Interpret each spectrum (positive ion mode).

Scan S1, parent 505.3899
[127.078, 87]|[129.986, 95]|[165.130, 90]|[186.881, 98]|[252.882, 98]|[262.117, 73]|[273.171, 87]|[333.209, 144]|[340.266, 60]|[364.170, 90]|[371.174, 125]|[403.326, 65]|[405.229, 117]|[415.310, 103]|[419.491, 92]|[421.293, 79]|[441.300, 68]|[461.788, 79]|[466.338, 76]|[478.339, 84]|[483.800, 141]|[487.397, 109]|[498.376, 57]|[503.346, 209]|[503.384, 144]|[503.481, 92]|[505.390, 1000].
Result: Tentative composition C31H53O5+. A better scan would help confirm this. Eluted at 8.4 min.

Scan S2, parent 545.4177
[109.097, 49]|[121.115, 104]|[137.095, 76]|[144.092, 70]|[193.081, 68]|[223.148, 60] "C17H19+"|[233.111, 76]|[235.129, 187] "C12H20NaO3+"|[261.146, 1000] "C14H22NaO3+"|[262.149, 93]|[263.125, 57] "C13H20NaO4+"|[263.151, 115]|[264.042, 60]|[264.129, 98]|[267.156, 59] "C13H24NaO4+"|[278.949, 72]|[289.184, 89]|[290.172, 76]|[309.280, 59] "C20H37O2+"|[315.197, 66]|[338.350, 70]|[341.055, 78]|[352.277, 55]|[371.223, 81]|[387.043, 74]|[402.331, 59]|[431.312, 55] "C25H44NaO4+"|[457.320, 60]|[460.387, 62]|[461.288, 59]|[497.398, 64] "C31H54NaO3+ loss of CH4O2"|[503.324, 59]|[543.406, 96]|[543.451, 95]|[543.905, 87]|[545.414, 454] "C32H58NaO5+ (precursor)".
Result: Likely formula C32H58O5 ([M+Na]+, ion C32H58NaO5+). A better scan would help confirm this. (p = 0.82). Eluted at 8.4 min.

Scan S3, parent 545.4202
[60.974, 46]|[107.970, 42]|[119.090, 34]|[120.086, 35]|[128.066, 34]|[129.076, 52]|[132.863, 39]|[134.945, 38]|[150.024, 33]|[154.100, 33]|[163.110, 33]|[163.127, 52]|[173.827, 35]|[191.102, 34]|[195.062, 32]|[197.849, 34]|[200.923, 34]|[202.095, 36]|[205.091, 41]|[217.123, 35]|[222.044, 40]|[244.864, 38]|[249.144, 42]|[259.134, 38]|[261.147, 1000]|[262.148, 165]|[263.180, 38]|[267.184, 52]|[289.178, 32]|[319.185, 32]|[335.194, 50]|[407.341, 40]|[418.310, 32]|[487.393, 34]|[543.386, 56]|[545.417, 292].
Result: Tentative composition C32H58NaO5+. A better scan would help confirm this. (p = 0.72). Eluted at 8.4 min.

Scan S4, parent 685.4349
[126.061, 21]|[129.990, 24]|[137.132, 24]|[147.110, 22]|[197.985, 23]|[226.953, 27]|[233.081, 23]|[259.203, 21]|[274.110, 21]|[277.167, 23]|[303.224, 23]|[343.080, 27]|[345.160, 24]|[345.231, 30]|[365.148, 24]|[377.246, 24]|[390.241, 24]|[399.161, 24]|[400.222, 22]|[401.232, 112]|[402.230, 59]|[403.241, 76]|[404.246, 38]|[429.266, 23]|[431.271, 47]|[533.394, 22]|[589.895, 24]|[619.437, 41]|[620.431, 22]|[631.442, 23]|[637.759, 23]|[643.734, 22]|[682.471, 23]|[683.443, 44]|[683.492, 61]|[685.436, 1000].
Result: Ion formula C42H63NaO4P+; adduct and structure open. This ion alone may not settle the call. Eluted at 8.6 min.

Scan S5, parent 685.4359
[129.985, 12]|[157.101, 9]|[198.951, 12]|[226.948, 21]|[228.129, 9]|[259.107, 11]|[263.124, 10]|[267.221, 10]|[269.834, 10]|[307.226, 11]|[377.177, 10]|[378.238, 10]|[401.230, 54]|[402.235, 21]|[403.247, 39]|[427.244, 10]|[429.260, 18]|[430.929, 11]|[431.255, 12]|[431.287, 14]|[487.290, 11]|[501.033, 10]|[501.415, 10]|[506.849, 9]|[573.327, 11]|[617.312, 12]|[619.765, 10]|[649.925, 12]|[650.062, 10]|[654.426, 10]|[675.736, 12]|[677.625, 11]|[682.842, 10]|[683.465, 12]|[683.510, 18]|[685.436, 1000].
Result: Tentative composition C42H63NaO4P+. This ion alone may not settle the call. Eluted at 8.6 min.

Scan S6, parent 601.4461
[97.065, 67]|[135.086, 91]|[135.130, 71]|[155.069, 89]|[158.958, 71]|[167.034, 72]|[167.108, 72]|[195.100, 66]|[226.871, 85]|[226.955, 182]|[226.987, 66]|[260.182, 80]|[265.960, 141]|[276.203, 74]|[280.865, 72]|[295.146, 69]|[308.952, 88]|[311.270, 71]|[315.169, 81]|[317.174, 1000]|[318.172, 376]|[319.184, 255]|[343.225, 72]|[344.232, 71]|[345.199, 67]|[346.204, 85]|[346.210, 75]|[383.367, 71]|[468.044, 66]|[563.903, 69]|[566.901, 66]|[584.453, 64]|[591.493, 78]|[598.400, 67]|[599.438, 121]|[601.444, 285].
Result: Tentative composition C37H61O6+. Eluted at 8.6 min.

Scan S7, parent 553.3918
[100.959, 50]|[107.095, 50]|[128.111, 60]|[129.995, 53]|[130.935, 44]|[139.159, 71]|[142.947, 59]|[162.143, 61]|[181.958, 47]|[251.178, 48]|[253.139, 54]|[263.198, 117] "C15H28NaO2+"|[264.201, 47]|[267.131, 44]|[279.956, 41]|[283.056, 46]|[285.188, 45]|[298.345, 112]|[300.165, 44]|[307.995, 43]|[312.174, 61]|[313.183, 1000] "C17H29O3S+"|[314.187, 234]|[315.178, 130]|[316.177, 47]|[334.983, 43]|[399.115, 46]|[429.277, 44]|[443.274, 51]|[447.512, 63]|[456.190, 50]|[464.454, 44]|[550.614, 50]|[551.453, 63]|[551.644, 50]|[553.392, 463] "C30H58NaO5S+ (precursor)".
Result: Tentative composition C30H58NaO5S+. A better scan would help confirm this. (p = 0.66). Eluted at 8.7 min.
Possible structures for C30H58O5S [M+Na]+ (probability): Didodecyl 3,3'-sulphinylbispropionate, CCCCCCCCCCCCOC(=O)CC[S+]([O-])CCC(=O)OCCCCCCCCCCCC 0.24 | other 0.76

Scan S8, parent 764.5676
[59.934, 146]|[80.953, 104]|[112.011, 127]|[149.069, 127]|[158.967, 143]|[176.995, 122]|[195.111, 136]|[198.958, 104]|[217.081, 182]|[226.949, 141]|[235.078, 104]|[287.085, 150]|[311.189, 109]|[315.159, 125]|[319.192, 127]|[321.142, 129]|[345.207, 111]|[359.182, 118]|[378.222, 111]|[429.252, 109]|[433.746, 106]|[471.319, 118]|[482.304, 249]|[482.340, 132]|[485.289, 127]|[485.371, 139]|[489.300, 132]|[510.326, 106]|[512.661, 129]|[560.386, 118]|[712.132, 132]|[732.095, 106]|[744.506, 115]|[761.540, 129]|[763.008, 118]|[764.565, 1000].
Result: Tentative composition C42H79NNaO9+. This ion alone may not settle the call. Eluted at 8.7 min.

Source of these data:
Study organism: Homo sapiens
MS platform: maXis
Study design: Swab samples were collected from a laptop surface and analysed by LC-MS/MS to profile surface chemistry.
Preparation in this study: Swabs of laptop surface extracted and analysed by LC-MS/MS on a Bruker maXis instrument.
Setting: laptop surface
Material: laptop surface swab
Project: laptop v3
